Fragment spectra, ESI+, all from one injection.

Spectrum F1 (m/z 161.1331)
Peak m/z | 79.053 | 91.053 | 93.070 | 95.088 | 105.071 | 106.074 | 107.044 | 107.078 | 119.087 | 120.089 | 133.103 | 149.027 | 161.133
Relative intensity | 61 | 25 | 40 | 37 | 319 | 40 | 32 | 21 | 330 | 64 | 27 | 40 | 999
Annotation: Composition C12H17+; not identified further. This scan alone may not settle the call. tR 6.5 min.
Annotated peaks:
  161.133 C12H17+ (precursor)
  119.087 C9H11+ (C3H6 lost)
  105.071 C8H9+ (C4H8 lost)
  93.070 C7H9+ (C5H8 lost)
  91.053 C7H7+ (C5H10 lost)

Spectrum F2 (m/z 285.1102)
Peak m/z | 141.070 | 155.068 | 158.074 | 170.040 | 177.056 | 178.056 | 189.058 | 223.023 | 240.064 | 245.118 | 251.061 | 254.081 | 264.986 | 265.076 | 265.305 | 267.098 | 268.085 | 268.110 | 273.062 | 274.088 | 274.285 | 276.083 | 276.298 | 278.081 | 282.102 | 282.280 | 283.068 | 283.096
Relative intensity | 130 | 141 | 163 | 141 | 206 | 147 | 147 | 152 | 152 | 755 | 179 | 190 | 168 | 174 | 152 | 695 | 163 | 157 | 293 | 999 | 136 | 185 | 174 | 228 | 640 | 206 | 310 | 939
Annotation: Ion formula probably C15H18NaO4+. This scan alone may not settle the call. Some main peaks are unassigned, so the spectrum may be mixed. tR 6.7 min.

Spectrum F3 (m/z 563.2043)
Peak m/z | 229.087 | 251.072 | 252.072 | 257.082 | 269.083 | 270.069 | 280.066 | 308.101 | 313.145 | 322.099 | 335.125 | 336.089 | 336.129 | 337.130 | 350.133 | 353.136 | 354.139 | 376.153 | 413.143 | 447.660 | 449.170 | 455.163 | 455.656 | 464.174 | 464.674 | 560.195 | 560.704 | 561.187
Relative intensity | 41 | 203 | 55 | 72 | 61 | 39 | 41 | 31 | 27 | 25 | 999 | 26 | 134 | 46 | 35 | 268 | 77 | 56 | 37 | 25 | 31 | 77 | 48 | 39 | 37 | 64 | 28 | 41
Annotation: C33H32NaO7+; most likely C33H32O7 as [M+Na]+. No structure assigned. tR 7.0 min.
Annotated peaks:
  269.083 C16H13O4+
  257.082 C15H13O4+
  251.072 C16H11O3+
  229.087 C14H13O3+

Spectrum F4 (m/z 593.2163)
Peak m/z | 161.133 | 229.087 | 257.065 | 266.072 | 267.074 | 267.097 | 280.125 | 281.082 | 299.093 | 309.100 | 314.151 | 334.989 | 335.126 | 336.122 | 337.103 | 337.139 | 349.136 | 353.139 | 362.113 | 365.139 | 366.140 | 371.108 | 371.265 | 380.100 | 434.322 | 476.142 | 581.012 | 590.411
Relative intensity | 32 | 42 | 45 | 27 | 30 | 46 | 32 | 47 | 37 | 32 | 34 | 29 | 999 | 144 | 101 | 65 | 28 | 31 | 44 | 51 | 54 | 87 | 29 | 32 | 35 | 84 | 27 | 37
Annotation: Ion formula probably C34H34NaO8+. This scan alone may not settle the call. tR 6.8 min.
Annotated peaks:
  337.139 C19H22NaO4+
  337.103 C18H18NaO5+
  281.082 C17H13O4+
  229.087 C14H13O3+

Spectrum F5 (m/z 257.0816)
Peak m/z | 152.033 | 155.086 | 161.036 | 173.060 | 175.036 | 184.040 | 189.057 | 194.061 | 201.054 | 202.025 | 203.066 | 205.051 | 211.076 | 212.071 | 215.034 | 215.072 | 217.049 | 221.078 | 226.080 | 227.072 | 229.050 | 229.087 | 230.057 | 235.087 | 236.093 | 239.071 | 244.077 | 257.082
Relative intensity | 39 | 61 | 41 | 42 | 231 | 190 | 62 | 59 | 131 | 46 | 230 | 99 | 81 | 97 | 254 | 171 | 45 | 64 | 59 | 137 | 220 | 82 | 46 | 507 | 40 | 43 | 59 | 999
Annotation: Composition C15H13O4+; not identified further. tR 7.1 min.

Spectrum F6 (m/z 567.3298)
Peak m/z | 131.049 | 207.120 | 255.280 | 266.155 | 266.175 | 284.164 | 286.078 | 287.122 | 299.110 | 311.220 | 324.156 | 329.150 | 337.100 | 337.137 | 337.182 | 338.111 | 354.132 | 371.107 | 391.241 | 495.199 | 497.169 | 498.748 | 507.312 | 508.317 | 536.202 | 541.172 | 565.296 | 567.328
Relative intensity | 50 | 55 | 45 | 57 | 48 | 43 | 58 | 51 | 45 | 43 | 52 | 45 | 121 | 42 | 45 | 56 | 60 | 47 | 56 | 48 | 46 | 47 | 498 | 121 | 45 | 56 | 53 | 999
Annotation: Ion formula probably C32H48NaO7+. tR 6.7 min.

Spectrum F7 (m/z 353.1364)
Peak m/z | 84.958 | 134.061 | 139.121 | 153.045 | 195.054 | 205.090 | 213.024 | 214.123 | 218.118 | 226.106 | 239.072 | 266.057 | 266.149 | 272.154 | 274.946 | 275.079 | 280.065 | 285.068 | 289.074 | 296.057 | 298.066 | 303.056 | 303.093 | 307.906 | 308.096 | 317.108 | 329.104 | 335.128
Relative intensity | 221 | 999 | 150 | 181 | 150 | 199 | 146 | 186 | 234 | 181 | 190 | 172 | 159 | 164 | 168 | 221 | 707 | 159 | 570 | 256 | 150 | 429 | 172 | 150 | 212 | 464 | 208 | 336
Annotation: Ion formula probably C21H21O5+. This scan alone may not settle the call. Some main peaks are unassigned, so the spectrum may be mixed. tR 7.1 min.

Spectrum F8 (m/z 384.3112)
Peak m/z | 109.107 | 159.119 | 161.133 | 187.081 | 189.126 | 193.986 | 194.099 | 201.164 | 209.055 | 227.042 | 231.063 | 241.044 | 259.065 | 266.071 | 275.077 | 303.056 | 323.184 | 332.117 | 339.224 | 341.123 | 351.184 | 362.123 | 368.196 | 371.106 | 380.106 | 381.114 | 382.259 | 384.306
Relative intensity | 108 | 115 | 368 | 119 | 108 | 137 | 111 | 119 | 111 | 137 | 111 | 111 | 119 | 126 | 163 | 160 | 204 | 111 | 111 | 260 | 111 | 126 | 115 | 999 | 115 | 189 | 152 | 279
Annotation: Ion formula probably C22H42NO4+. This scan alone may not settle the call. Some main peaks are unassigned, so the spectrum may be mixed. tR 6.7 min.

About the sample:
Sample origin: Citrus sinensis
MS platform: maXis 4G
Preparation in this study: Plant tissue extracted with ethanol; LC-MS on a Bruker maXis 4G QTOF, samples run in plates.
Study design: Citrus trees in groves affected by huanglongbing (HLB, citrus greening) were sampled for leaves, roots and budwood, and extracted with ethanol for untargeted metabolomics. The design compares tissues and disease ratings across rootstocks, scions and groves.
Material: Roots
Strain: Hamlin
Hlb disease rating: 1
Genotype: rootstock: Swingle
Project: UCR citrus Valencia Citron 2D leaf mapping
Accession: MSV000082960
